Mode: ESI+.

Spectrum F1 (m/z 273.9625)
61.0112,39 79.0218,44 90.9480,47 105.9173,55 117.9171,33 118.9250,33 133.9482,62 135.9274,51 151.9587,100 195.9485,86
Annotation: Reads as inorganic or metal-containing ion. Retention 1.5 min.

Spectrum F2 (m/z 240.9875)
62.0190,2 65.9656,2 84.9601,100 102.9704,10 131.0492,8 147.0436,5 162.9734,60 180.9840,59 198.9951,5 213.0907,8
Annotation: Reads as inorganic or metal-containing ion. Retention 1.4 min.

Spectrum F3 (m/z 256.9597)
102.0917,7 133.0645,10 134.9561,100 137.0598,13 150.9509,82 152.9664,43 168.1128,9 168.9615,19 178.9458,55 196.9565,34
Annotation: Reads as inorganic or metal-containing ion. Retention 1.4 min.

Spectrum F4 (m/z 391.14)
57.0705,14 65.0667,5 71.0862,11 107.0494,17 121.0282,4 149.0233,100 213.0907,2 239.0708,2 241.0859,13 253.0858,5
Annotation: By mass alone: 107.0494 C7H7O+, 71.0862 C5H11+, 57.0705 C4H9+. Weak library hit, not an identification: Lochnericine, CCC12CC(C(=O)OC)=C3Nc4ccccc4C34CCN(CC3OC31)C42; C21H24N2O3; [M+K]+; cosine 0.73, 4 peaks. Retention 1.4 min.

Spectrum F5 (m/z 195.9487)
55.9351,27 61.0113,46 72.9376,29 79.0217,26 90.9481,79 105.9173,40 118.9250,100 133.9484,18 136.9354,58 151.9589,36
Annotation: Reads as inorganic or metal-containing ion. Retention 1.4 min.

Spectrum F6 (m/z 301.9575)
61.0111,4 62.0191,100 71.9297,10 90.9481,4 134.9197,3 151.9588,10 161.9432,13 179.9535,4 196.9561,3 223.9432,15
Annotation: Reads as inorganic or metal-containing ion. Retention 1.4 min.

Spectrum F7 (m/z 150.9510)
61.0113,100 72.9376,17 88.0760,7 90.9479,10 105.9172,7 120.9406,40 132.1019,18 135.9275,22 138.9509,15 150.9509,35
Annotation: Reads as inorganic or metal-containing ion. A better scan would help confirm this. Retention 1.4 min.

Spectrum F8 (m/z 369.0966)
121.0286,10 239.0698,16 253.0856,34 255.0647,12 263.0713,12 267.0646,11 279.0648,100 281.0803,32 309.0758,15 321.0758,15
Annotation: Unknown. Retention 1.5 min.

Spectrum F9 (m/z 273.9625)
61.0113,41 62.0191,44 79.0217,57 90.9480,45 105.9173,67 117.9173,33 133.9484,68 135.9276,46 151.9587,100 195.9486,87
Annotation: Reads as inorganic or metal-containing ion. Retention 1.4 min.

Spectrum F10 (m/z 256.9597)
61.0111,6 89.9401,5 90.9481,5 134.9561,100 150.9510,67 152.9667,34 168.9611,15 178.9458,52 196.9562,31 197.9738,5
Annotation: Reads as inorganic or metal-containing ion. Retention 1.5 min.

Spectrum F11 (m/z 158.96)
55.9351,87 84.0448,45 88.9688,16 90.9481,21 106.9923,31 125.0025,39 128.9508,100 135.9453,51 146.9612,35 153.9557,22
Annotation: Reads as inorganic or metal-containing ion. Retention 1.3 min.

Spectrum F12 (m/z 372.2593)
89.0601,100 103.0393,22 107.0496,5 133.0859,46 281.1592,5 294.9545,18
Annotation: By mass alone: 103.0393 C4H7O3+, 89.0601 C4H9O2+. Often a marker: 89.0601 (polyethylene glycol unit); isomers are possible. Retention 1.4 min.

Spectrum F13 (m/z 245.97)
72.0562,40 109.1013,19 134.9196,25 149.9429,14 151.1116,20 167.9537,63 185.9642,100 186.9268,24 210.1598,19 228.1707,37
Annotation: Reads as inorganic or metal-containing ion. A better scan would help confirm this. Retention 1.3 min.

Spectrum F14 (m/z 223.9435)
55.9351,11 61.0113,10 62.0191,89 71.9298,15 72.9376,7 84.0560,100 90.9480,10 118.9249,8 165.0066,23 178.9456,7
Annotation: Reads as inorganic or metal-containing ion. Retention 1.5 min.

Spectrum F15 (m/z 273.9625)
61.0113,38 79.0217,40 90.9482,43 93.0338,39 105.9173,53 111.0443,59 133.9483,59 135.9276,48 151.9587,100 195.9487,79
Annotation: Reads as inorganic or metal-containing ion. Retention 1.4 min.

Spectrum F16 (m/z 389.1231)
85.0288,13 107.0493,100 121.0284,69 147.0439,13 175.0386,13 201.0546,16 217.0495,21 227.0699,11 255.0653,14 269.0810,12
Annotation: By mass alone: 107.0493 C7H7O+, 85.0288 C4H5O2+. Retention 1.4 min.

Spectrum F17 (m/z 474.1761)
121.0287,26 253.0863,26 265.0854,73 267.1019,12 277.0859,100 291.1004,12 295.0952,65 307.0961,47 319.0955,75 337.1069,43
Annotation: Unknown. Retention 1.5 min.

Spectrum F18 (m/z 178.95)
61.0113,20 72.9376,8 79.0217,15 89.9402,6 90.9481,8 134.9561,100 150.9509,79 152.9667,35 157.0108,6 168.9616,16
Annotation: Reads as inorganic or metal-containing ion. Retention 1.4 min.

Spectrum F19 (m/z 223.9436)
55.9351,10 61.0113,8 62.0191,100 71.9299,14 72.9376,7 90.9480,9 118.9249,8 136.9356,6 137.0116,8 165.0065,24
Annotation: Reads as inorganic or metal-containing ion. Retention 1.4 min.

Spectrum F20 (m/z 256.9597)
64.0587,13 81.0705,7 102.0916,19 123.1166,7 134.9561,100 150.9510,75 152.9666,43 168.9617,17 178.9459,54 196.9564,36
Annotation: Reads as inorganic or metal-containing ion. Retention 1.4 min.

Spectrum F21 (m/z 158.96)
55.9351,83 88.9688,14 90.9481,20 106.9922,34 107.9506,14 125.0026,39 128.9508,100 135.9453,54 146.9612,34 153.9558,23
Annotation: Reads as inorganic or metal-containing ion. Retention 1.5 min.

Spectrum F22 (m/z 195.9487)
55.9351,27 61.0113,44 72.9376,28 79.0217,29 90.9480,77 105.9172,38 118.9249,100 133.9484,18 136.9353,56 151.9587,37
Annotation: Reads as inorganic or metal-containing ion. Retention 1.3 min.

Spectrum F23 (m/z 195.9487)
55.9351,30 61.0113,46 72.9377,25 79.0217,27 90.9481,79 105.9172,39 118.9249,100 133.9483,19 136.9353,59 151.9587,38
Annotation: Reads as inorganic or metal-containing ion. Retention 1.5 min.

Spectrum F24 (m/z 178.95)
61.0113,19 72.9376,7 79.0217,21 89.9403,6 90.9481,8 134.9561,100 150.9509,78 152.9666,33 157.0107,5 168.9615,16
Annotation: Reads as inorganic or metal-containing ion. Retention 1.4 min.

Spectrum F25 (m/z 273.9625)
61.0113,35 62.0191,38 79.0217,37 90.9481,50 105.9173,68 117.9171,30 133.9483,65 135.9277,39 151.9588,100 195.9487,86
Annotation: Reads as inorganic or metal-containing ion. Retention 1.3 min.

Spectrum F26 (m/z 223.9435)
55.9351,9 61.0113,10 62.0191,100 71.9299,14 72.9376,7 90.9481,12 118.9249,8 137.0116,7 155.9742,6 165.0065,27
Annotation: Reads as inorganic or metal-containing ion. Retention 1.3 min.

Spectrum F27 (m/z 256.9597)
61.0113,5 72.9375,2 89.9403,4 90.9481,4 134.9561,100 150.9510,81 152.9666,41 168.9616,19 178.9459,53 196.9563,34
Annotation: Reads as inorganic or metal-containing ion. Retention 1.3 min.

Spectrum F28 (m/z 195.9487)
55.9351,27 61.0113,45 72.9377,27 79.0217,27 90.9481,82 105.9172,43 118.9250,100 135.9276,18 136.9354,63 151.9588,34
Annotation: Reads as inorganic or metal-containing ion. Retention 1.4 min.

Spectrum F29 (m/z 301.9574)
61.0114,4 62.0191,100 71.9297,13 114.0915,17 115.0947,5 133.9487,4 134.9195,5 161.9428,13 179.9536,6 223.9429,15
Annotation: Reads as inorganic or metal-containing ion. Retention 1.5 min.

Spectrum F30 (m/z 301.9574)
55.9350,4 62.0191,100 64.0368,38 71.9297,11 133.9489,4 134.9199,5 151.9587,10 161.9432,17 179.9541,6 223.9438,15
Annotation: Reads as inorganic or metal-containing ion. Retention 1.3 min.

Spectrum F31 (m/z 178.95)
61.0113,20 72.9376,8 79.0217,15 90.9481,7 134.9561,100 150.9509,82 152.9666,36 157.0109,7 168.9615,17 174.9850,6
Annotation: Reads as inorganic or metal-containing ion. Retention 1.5 min.

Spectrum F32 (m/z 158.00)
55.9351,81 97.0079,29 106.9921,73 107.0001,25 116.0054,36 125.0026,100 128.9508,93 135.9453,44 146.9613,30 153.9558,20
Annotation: Reads as inorganic or metal-containing ion. Retention 1.4 min.

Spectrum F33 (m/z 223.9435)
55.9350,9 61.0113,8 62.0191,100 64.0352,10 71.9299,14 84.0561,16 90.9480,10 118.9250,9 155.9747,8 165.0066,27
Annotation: Reads as inorganic or metal-containing ion. Retention 1.4 min.

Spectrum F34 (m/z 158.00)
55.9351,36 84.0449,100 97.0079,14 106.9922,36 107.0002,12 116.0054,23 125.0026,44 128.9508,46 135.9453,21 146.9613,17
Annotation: Reads as inorganic or metal-containing ion. Retention 1.3 min.

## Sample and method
Organism: Euphorbiaceae
Acquired on: Q-Exactive Plus
Preparation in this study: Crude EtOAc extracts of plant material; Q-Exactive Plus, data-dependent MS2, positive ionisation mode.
Method: Q-Exactive Plus, ddMS2, positive mode
Extract: ethyl acetate
Setting: New Caledonia
Material: plant crude extract
Project: New Caledonian Euphorbiaceae part1
